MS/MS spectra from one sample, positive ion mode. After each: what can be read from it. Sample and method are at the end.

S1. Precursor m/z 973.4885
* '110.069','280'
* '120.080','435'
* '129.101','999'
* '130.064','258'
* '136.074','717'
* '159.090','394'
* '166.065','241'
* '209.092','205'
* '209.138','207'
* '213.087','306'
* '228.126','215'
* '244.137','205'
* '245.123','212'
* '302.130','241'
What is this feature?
Low-mass fragments fit 120.080 C8H10N+. Observed at 398 s.

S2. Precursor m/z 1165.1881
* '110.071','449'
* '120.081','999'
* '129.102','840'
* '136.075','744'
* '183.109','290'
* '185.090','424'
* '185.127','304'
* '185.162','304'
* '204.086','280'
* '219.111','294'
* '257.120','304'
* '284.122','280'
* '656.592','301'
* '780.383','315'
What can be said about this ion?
Low-mass fragments fit 120.081 C8H10N+. Observed at 403 s.

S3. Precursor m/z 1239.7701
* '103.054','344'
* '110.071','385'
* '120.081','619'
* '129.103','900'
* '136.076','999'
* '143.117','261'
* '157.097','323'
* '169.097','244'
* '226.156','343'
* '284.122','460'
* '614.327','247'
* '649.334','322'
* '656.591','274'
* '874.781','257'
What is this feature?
Low-mass fragments fit 120.081 C8H10N+. Observed at 404 s.

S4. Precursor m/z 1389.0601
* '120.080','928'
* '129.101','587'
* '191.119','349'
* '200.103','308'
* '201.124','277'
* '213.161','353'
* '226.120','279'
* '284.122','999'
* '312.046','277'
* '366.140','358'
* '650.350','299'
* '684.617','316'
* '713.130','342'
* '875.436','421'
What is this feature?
Low-mass fragments fit 120.080 C8H10N+. Observed at 407 s.

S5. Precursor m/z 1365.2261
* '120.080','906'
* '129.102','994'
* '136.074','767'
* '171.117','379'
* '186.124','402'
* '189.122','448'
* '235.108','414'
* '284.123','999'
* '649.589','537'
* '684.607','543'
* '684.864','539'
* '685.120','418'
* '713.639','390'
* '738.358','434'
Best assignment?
Low-mass fragments fit 171.117 C13H15+, 120.080 C8H10N+. Observed at 411 s.

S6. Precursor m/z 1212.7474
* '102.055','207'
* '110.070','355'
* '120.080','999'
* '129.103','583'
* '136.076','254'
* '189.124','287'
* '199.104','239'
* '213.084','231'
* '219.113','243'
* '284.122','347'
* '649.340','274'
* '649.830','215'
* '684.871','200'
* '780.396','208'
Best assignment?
Low-mass fragments fit 120.080 C8H10N+, 102.055 C4H8NO2+. Observed at 412 s.

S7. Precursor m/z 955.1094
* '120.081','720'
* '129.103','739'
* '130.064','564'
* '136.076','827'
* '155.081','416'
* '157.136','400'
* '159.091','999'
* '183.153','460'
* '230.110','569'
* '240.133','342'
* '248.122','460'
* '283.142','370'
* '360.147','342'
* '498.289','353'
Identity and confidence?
Low-mass fragments fit 120.081 C8H10N+. Observed at 416 s.

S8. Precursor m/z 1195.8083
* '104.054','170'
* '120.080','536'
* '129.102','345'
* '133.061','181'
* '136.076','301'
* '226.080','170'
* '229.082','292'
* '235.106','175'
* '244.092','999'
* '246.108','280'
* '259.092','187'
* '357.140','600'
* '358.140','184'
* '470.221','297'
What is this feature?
Low-mass fragments fit 120.080 C8H10N+. Observed at 423 s.

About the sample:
Species: Homo sapiens
Instrument: maXis
Sample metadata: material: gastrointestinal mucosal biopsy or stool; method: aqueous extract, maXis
Dataset: Human dataset
